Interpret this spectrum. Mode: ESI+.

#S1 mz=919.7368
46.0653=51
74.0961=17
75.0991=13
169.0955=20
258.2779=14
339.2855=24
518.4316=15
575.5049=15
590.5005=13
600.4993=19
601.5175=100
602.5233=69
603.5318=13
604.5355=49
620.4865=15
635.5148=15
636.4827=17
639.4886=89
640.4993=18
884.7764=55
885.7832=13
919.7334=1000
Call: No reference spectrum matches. No formula scored well. Fragments with one fitting formula: 74.0961 C4H12N+, 46.0653 C2H8N+. tR 2779 s.

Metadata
Sample origin: Homo sapiens
Instrument: 6545 Q-TOF LC/MS
Study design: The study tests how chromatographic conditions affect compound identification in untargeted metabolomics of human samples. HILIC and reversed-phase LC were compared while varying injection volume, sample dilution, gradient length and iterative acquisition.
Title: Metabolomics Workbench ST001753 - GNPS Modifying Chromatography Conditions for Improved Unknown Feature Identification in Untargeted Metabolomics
